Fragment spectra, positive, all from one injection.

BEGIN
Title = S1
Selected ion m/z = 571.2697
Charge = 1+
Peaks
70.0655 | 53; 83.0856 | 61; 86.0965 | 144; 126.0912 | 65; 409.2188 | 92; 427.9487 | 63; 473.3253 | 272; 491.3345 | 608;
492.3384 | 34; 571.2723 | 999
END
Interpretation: Losses from the precursor: C6H10O5 to 409.2188. Fragments with one fitting formula: 126.0912 C7H12NO+, 86.0965 C5H12N+, 83.0856 C6H11+, 70.0655 C4H8N+. Eluted at 3.0 min.

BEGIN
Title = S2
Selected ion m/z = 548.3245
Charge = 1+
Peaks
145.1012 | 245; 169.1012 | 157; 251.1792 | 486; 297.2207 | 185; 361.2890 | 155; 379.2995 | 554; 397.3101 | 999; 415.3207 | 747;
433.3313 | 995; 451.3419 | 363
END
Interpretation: Ion C27H50NO8S+, likely [M+NH4]+ of C27H46O8S; structure open. Eluted at 3.0 min.

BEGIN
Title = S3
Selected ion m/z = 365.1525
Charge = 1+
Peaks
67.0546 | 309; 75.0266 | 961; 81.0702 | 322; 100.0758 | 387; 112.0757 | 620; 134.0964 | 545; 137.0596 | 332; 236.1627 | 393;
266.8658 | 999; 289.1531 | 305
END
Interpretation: Ion C18H25N2O4S+, likely [M+H]+ of C18H24N2O4S; structure open. A better scan would help confirm this. Confidence 0.73. Eluted at 3.0 min.
Peaks: 137.0596: C8H9O2+; 134.0964: C9H12N+; 112.0757: C6H10NO+; 100.0758: C5H10NO+; 81.0702: C6H9+; 75.0266: C3H7S+; 67.0546: C5H7+

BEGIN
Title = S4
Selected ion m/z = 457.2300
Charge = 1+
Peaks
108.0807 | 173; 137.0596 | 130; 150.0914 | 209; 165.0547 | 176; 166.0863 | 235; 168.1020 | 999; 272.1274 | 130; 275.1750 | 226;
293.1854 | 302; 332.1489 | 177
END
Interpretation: Best ion formula, uncertain: C25H33N2O6+. A better scan would help confirm this. Confidence 0.67. Eluted at 3.0 min.
Peaks: 332.1489: C18H22NO5+; 293.1854: C16H25N2O3+; 275.1750: C16H23N2O2+; 272.1274: C16H18NO3+; 168.1020: C9H14NO2+; 166.0863: C9H12NO2+; 165.0547: C9H9O3+; 150.0914: C9H12NO+; 137.0596: C8H9O2+; 108.0807: C7H10N+

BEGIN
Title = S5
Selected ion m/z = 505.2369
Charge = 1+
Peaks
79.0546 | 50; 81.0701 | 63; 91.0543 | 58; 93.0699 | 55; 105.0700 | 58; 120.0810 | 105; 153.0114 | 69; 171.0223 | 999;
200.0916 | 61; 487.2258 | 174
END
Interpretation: Losses from the precursor: H2O to 487.2258. Fragments with one fitting formula: 120.0810 C8H10N+, 105.0700 C8H9+, 93.0699 C7H9+, 91.0543 C7H7+, 81.0701 C6H9+, 79.0546 C6H7+. Candidate ion formulas, none certain: C26H37N2O6S+ (score 0.17, explains 92%). Eluted at 3.0 min.

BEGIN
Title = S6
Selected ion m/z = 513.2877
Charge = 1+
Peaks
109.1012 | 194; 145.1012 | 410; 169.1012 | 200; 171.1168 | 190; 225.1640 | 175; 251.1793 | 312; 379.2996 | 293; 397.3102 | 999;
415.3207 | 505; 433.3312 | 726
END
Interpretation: Ion formula C27H45O7S+; adduct and structure open. Confidence 0.97. Eluted at 3.0 min.
Peaks: 433.3312: C27H45O4+ (SO3 lost); 415.3207: C27H43O3+ (H2O4S lost); 251.1793: C19H23+; 225.1640: C17H21+; 171.1168: C13H15+; 169.1012: C13H13+; 145.1012: C11H13+; 109.1012: C8H13+

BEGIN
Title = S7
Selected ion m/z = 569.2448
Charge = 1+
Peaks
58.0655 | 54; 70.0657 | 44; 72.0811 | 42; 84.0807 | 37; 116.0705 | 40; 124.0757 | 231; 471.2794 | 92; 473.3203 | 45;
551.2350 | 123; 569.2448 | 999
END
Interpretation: Losses from the precursor: H2O to 551.2350. Fragments with one fitting formula: 124.0757 C7H10NO+, 116.0705 C5H10NO2+, 84.0807 C5H10N+, 72.0811 C4H10N+, 70.0657 C4H8N+, 58.0655 C3H8N+. Eluted at 3.0 min.

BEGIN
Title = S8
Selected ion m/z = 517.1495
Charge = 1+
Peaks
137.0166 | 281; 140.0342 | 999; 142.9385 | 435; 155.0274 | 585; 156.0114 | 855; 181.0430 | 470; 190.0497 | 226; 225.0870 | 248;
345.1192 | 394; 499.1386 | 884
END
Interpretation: Losses from the precursor: H2O to 499.1386. Fragments with one fitting formula: 140.0342 C6H6NO3+. Candidate ion formulas, none certain: C21H29N2O11S+ (score 0.24, explains 94%). Eluted at 3.1 min.

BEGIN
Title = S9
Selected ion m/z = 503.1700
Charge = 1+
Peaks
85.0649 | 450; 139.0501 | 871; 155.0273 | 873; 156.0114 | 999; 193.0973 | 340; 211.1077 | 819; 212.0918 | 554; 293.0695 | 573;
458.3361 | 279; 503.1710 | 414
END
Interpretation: Fragments with one fitting formula: 139.0501 C6H7N2O2+, 85.0649 C5H9O+. Eluted at 3.1 min.

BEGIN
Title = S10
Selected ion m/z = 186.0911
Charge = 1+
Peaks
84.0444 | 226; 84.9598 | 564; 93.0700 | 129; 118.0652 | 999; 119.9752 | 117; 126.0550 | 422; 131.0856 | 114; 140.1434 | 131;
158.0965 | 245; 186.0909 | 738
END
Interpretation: Ion C12H12NO+, likely [M+H]+ of C12H11NO; structure open. Confidence 0.84. Eluted at 3.1 min.
Peaks: 186.0909: C12H12NO+ (precursor); 158.0965: C11H12N+ (CO lost); 131.0856: C10H11+ (C2HNO lost); 118.0652: C8H8N+ (C4H4O lost); 93.0700: C7H9+ (C5H3NO lost); 84.0444: C4H6NO+

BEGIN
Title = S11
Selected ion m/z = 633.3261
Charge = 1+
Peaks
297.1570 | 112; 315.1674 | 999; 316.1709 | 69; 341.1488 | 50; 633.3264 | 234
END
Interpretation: Ion C33H46N4NaO7+, likely [M+Na]+ of C33H46N4O7; structure open. This ion alone may not settle the call. Confidence 0.71. Eluted at 3.1 min.

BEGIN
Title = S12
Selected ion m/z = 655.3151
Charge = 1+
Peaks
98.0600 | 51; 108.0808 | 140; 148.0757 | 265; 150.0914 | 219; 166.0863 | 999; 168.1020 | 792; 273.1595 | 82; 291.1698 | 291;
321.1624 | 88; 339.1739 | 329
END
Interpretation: Fragments with one fitting formula: 150.0914 C9H12NO+, 108.0808 C7H10N+, 98.0600 C5H8NO+. Eluted at 3.2 min.

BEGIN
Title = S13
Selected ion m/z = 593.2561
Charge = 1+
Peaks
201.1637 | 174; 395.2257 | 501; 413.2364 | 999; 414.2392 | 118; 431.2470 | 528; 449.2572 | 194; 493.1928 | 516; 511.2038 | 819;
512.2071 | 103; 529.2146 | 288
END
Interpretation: Unassigned. Eluted at 3.2 min.

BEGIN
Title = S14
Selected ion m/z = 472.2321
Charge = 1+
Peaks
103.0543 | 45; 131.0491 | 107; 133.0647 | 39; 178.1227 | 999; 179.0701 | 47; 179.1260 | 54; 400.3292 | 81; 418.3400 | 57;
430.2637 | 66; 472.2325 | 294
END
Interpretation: Best ion formula, uncertain: C26H34NO7+. This ion alone may not settle the call. Confidence 0.56. Eluted at 3.2 min.
Peaks: 472.2325: C26H34NO7+ (precursor); 179.0701: C10H11O3+; 178.1227: C11H16NO+; 131.0491: C9H7O+; 103.0543: C8H7+

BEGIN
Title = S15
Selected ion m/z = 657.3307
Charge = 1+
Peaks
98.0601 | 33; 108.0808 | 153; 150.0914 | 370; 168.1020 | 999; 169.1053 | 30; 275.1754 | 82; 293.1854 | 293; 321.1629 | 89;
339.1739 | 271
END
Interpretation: Fragments with one fitting formula: 150.0914 C9H12NO+, 108.0808 C7H10N+. Eluted at 3.2 min.

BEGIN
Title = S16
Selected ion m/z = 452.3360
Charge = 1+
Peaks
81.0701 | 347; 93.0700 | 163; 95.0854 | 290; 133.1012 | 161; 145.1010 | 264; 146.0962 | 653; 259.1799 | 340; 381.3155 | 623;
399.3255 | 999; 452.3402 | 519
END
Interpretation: Fragments with one fitting formula: 146.0962 C10H12N+, 145.1010 C11H13+, 133.1012 C10H13+, 95.0854 C7H11+, 93.0700 C7H9+, 81.0701 C6H9+. Eluted at 3.2 min.

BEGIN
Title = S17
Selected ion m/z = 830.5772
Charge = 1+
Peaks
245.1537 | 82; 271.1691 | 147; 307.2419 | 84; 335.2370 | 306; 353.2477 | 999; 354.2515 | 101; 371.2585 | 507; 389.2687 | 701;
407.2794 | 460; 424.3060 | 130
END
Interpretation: [2M+NH4]+ of C24H38O5; probably 3-Dehydrocholic acid, CC(CCC(=O)O)C1CCC2C3C(O)CC4CC(=O)CCC4(C)C3CC(O)C12C or a near isomer. Likely class: Steroids and steroid derivatives. This ion alone may not settle the call. Confidence 0.79. Eluted at 3.2 min.
Peaks: 424.3060: C24H42NO5+; 407.2794: C24H39O5+; 389.2687: C24H37O4+; 371.2585: C24H35O3+; 353.2477: C24H33O2+; 335.2370: C24H31O+; 307.2419: C23H31+; 271.1691: C18H23O2+; 245.1537: C16H21O2+

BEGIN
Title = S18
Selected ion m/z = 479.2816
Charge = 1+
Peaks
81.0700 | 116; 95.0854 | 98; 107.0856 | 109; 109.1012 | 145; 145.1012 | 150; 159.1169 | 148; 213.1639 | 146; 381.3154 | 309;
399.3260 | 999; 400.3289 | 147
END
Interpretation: Ion C27H43O5S+, likely [M+H-2H2O]+ of C27H46O7S; structure open. Likely class: Steroids and steroid derivatives. Confidence 0.82. Eluted at 3.2 min.
Peaks: 399.3260: C27H43O2+ (SO3 lost); 381.3154: C27H41O+ (H2O4S lost); 213.1639: C16H21+; 159.1169: C12H15+; 145.1012: C11H13+; 109.1012: C8H13+; 107.0856: C8H11+; 95.0854: C7H11+; 81.0700: C6H9+

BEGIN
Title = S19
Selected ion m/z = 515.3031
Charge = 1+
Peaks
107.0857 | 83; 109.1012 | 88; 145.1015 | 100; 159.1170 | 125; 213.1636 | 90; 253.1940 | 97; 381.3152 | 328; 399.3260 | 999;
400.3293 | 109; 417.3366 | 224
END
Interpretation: Ion C27H47O7S+, likely [M+H]+ of C27H46O7S; structure open. Eluted at 3.3 min.

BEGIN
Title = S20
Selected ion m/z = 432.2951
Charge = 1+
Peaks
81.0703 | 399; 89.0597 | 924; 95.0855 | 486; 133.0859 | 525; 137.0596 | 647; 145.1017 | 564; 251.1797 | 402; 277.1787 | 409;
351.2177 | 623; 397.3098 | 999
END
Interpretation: Best ion formula, uncertain: C22H42NO7+. This ion alone may not settle the call. Confidence 0.79. Eluted at 3.3 min.
Peaks: 351.2177: C20H31O5+ (C2H11NO2 lost); 145.1017: C11H13+; 137.0596: C8H9O2+; 133.0859: C6H13O3+; 95.0855: C7H11+; 89.0597: C4H9O2+; 81.0703: C6H9+

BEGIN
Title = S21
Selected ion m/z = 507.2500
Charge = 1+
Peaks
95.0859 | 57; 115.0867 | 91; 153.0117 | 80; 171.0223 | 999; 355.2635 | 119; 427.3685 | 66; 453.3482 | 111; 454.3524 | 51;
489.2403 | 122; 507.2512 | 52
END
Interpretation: Best ion formula, uncertain: C28H40ClO6+. Confidence 0.55. Eluted at 3.4 min.
Peaks: 507.2512: C28H40ClO6+ (precursor); 489.2403: C28H38ClO5+ (H2O lost); 355.2635: C24H35O2+; 95.0859: C7H11+

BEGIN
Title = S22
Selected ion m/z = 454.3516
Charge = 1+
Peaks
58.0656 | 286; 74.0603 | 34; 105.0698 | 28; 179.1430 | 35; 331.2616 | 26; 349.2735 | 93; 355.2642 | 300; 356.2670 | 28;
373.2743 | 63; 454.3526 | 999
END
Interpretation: Best ion formula, uncertain: C26H48NO5+. A better scan would help confirm this. Confidence 0.84. Eluted at 3.4 min.
Peaks: 454.3526: C26H48NO5+ (precursor); 373.2743: C24H37O3+ (C2H11NO2 lost); 355.2642: C24H35O2+ (C2H13NO3 lost); 349.2735: C22H37O3+; 179.1430: C12H19O+; 105.0698: C8H9+; 74.0603: C3H8NO+; 58.0656: C3H8N+

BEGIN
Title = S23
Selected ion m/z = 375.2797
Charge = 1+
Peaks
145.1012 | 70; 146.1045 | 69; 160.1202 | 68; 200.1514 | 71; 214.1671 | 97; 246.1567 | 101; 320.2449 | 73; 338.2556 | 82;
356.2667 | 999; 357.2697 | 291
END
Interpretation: Fragments with one fitting formula: 145.1012 C11H13+. Eluted at 3.4 min.

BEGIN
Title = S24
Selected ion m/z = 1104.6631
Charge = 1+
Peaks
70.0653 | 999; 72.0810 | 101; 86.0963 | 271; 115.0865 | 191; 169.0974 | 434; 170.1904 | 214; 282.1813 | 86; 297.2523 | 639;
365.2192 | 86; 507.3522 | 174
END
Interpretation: Fragments with one fitting formula: 170.1904 C11H24N+, 169.0974 C8H13N2O2+, 115.0865 C5H11N2O+, 86.0963 C5H12N+, 72.0810 C4H10N+, 70.0653 C4H8N+. Eluted at 3.6 min.

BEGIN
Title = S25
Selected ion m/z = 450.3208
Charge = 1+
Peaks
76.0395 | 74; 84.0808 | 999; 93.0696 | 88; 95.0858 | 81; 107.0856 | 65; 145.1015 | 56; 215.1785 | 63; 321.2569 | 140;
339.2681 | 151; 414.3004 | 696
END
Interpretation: [M+H]+ of C26H43NO5, probably glycodeoxycholic acid, CC(CCC(=O)NCC(=O)O)C1CCC2C3CCC4CC(O)CCC4(C)C3CC(O)C12C. Likely class: Steroids and steroid derivatives. Confidence 0.80. Eluted at 3.6 min.
Possible structures for C26H43NO5 [M+H]+ (probability): glycodeoxycholic acid, CC(CCC(=O)NCC(=O)O)C1CCC2C3CCC4CC(O)CCC4(C)C3CC(O)C12C, p=0.80; not listed, p=0.20
Peaks: 414.3004: C26H40NO3+ (2 H2O lost); 339.2681: C24H35O+; 321.2569: C24H33+; 215.1785: C16H23+; 145.1015: C11H13+; 107.0856: C8H11+; 95.0858: C7H11+; 93.0696: C7H9+; 84.0808: C5H10N+; 76.0395: C2H6NO2+

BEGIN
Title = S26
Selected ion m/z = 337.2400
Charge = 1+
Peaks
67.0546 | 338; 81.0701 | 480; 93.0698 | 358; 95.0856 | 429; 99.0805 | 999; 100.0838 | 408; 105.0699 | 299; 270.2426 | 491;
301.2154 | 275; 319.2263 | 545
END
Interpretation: Fragments with one fitting formula: 105.0699 C8H9+, 99.0805 C6H11O+, 95.0856 C7H11+, 93.0698 C7H9+, 81.0701 C6H9+, 67.0546 C5H7+. Eluted at 3.6 min.

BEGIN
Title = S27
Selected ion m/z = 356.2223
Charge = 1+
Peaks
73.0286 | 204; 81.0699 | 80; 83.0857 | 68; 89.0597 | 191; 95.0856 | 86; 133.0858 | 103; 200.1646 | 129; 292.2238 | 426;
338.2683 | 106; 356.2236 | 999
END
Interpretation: Fragments with one fitting formula: 95.0856 C7H11+, 89.0597 C4H9O2+, 83.0857 C6H11+, 81.0699 C6H9+, 73.0286 C3H5O2+. Eluted at 3.6 min.

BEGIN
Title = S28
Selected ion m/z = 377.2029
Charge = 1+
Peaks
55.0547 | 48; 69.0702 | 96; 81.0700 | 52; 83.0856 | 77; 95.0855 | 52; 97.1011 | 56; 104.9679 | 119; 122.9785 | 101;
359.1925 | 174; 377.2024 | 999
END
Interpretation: Losses from the precursor: H2O to 359.1925. Fragments with one fitting formula: 97.1011 C7H13+, 95.0855 C7H11+, 83.0856 C6H11+, 81.0700 C6H9+, 69.0702 C5H9+, 55.0547 C4H7+. Eluted at 3.7 min.

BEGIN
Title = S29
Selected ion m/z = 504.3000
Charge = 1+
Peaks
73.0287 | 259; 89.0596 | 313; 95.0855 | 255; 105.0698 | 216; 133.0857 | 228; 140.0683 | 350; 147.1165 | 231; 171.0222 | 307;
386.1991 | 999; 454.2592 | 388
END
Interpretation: Ion C21H46NO12+, likely [M+NH4]+ of C21H42O12; structure open. Likely class: Carboxylic acids and derivatives. A better scan would help confirm this. Confidence 0.87. Eluted at 3.7 min.
Peaks: 147.1165: C11H15+; 133.0857: C6H13O3+; 105.0698: C8H9+; 95.0855: C7H11+; 89.0596: C4H9O2+; 73.0287: C3H5O2+

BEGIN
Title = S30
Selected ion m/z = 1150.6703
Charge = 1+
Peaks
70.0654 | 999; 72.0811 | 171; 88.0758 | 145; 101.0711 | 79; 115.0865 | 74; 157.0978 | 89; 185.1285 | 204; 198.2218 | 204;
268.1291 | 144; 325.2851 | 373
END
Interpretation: Fragments with one fitting formula: 115.0865 C5H11N2O+, 101.0711 C4H9N2O+, 88.0758 C4H10NO+, 72.0811 C4H10N+, 70.0654 C4H8N+. Eluted at 3.7 min.

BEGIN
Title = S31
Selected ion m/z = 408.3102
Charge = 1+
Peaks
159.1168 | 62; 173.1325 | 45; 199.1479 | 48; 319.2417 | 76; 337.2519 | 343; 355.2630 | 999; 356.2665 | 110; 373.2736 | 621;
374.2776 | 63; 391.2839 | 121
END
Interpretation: Tentatively 7alpha-hydroxy-3-oxo-5beta-cholan-24-oate, CC(CCC(=O)O)C1CCC2C3C(O)CC4CC(=O)CCC4(C)C3CCC12C or a related isomer (C24H38O4, [M+NH4]+). Likely class: Steroids and steroid derivatives. Confidence 0.68. Eluted at 3.7 min.
Possible structures for C24H38O4 [M+NH4]+ (probability): Apocholic acid, CC(CCC(=O)O)C1CCC2=C3CCC4CC(O)CCC4(C)C3CC(O)C21C, p=0.30; 7alpha-hydroxy-3-oxo-5beta-cholan-24-oate, CC(CCC(=O)O)C1CCC2C3C(O)CC4CC(=O)CCC4(C)C3CCC12C, p=0.12; not listed, p=0.58
Peaks: 391.2839: C24H39O4+ (NH3 lost); 373.2736: C24H37O3+ (H2O + NH3 lost); 355.2630: C24H35O2+ (2 H2O + NH3 lost); 337.2519: C24H33O+ (H9NO3 lost); 319.2417: C24H31+ (H11NO4 lost); 199.1479: C15H19+; 173.1325: C13H17+; 159.1168: C12H15+

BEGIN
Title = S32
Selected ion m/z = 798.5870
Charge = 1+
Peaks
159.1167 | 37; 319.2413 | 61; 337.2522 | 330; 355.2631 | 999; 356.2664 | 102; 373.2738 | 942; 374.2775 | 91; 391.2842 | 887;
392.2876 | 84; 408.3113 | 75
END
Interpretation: Tentatively 7alpha-hydroxy-3-oxo-5beta-cholan-24-oate, CC(CCC(=O)O)C1CCC2C3C(O)CC4CC(=O)CCC4(C)C3CCC12C or a related isomer (C24H38O4, [2M+NH4]+). Likely class: Steroids and steroid derivatives. This ion alone may not settle the call. Confidence 0.64. Eluted at 3.7 min.
Peaks: 408.3113: C24H42NO4+; 391.2842: C24H39O4+; 373.2738: C24H37O3+; 355.2631: C24H35O2+; 337.2522: C24H33O+; 319.2413: C24H31+

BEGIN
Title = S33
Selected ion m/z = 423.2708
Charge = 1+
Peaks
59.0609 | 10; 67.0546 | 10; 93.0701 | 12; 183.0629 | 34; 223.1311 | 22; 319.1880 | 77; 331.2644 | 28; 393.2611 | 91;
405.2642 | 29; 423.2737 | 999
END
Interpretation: Best ion formula, uncertain: C22H40NaO6+. Confidence 0.57. Eluted at 3.8 min.
Peaks: 423.2737: C22H40NaO6+ (precursor); 393.2611: C21H38NaO5+ (CH2O lost); 331.2644: C22H35O2+ (H5NaO4 lost); 319.1880: C17H28NaO4+; 223.1311: C11H20NaO3+; 183.0629: C7H12NaO4+; 93.0701: C7H9+; 67.0546: C5H7+

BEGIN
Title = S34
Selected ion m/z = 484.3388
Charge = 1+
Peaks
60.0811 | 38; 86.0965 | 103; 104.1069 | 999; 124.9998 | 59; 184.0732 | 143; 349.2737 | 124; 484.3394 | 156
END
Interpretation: Ion C23H51NO7P+, likely [M+H]+ of C23H50NO7P; structure open. Confidence 0.79. Eluted at 3.8 min.
Peaks: 484.3394: C23H51NO7P+ (precursor); 349.2737: C22H37O3+; 184.0732: C5H15NO4P+; 124.9998: C2H6O4P+; 104.1069: C5H14NO+; 86.0965: C5H12N+

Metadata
Source given for the study: environmental samples
MS platform: Q Exactive
Preparation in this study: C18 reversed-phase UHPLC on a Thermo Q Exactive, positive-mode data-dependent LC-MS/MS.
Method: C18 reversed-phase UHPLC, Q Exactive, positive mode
Project: EMP 500 Metabolomics
MassIVE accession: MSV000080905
